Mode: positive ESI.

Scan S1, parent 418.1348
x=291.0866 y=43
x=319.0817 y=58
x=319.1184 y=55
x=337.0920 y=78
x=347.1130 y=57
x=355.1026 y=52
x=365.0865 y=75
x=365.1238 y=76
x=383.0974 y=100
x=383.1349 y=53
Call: Tentative composition C17H24NO11+. (p = 0.85). Elutes at 152 s.
Peak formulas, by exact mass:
  m/z 291.0866 C15H15O6+ loss of C2H9NO5
  m/z 319.0817 C16H15O7+ loss of CH9NO4
  m/z 337.0920 C16H17O8+ loss of CH7NO3
  m/z 355.1026 C16H19O9+ loss of CH5NO2
  m/z 365.0865 C17H17O9+ loss of 2 H2O + NH3
  m/z 383.0974 C17H19O10+ loss of H2O + NH3

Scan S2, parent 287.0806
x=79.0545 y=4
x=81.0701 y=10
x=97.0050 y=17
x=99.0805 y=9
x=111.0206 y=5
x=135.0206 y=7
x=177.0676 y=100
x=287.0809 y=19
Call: Likely CCC1(COP(C)(=O)OC)COP(C)(=O)OC1 (C9H20O6P2, [M+H]+). Likely class: Organooxygen compounds. (p = 0.78). Elutes at 202 s.
Candidates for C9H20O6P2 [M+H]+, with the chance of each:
  CCC1(COP(C)(=O)OC)COP(C)(=O)OC1 (0.78)
  none of these (0.22)
Peak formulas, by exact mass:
  m/z 81.0701 C6H9+
  m/z 97.0050 CH6O3P+ loss of C8H15O3P
  m/z 99.0805 C6H11O+ loss of C3H10O5P2
  m/z 111.0206 C2H8O3P+ loss of C7H13O3P
  m/z 135.0206 C4H8O3P+ loss of C5H13O3P
  m/z 177.0676 C7H14O3P+ loss of C2H7O3P
  m/z 287.0809 precursor

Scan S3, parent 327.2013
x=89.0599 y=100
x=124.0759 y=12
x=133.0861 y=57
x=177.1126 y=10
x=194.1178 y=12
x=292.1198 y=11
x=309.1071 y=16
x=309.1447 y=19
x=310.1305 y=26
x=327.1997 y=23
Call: [M+H]+ of C14H30O8; a weak lead is heptaethylene glycol, OCCOCCOCCOCCOCCOCCOCCO or something close to it. (p = 0.67). Elutes at 176 s.
Candidates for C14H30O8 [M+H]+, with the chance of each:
  heptaethylene glycol, OCCOCCOCCOCCOCCOCCOCCO (0.13)
  none of these (0.87)
Peak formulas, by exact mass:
  m/z 89.0599 C4H9O2+
  m/z 133.0861 C6H13O3+ loss of C8H18O5
  m/z 177.1126 C8H17O4+ loss of C6H14O4
  m/z 327.1997 precursor

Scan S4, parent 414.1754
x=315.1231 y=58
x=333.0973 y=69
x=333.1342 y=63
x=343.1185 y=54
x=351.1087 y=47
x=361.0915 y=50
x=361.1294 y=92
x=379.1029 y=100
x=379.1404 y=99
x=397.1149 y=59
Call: Ion C19H28NO9+, likely [M+NH4]+ of C19H24O9; structure open. (p = 0.96). Elutes at 193 s.
Peak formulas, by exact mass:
  m/z 315.1231 C18H19O5+ loss of CH9NO4
  m/z 333.0973 C17H17O7+ loss of C2H11NO2
  m/z 333.1342 C18H21O6+ loss of CH7NO3
  m/z 343.1185 C19H19O6+ loss of H9NO3
  m/z 351.1087 C17H19O8+ loss of C2H9NO
  m/z 361.1294 C19H21O7+ loss of 2 H2O + NH3

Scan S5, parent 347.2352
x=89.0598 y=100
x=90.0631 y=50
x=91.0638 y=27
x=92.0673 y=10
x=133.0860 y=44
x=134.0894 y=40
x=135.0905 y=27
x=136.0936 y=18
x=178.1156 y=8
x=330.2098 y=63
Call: Mass differences fit NH3 to 330.2098. By mass alone: 133.0860 C6H13O3+, 89.0598 C4H9O2+. Often a marker: 133.0860 (polyethylene glycol unit), 89.0598 (polyethylene glycol unit); isomers are possible. Elutes at 199 s.

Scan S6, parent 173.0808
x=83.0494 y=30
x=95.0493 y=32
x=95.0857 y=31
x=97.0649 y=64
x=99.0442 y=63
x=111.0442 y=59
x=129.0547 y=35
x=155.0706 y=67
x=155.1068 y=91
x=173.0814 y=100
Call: Composition C8H13O4+; not identified further. (p = 0.95). Elutes at 179 s.
Peak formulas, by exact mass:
  m/z 83.0494 C5H7O+ loss of C3H6O3
  m/z 95.0493 C6H7O+ loss of C2H6O3
  m/z 95.0857 C7H11+ loss of CH2O4
  m/z 97.0649 C6H9O+ loss of C2H4O3
  m/z 99.0442 C5H7O2+ loss of C3H6O2
  m/z 111.0442 C6H7O2+ loss of C2H6O2
  m/z 129.0547 C6H9O3+ loss of C2H4O
  m/z 155.0706 C8H11O3+ loss of H2O
  m/z 173.0814 precursor

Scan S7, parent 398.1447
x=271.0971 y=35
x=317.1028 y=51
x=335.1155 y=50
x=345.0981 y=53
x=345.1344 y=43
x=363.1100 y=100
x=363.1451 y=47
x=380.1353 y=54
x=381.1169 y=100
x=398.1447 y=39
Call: Composition C18H24NO9+; not identified further. Elutes at 173 s.

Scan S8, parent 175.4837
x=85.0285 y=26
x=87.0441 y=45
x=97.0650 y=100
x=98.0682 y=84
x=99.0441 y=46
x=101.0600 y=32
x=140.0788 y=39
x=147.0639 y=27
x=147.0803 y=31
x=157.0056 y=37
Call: Not annotated. Elutes at 179 s.

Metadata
Source given for the study: environmental samples
Mass spectrometer: Q Exactive
Sample: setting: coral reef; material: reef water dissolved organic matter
Title: Moorea2021 Diel PearlJam Recharge
Keywords: Coral reefs, DOM
MassIVE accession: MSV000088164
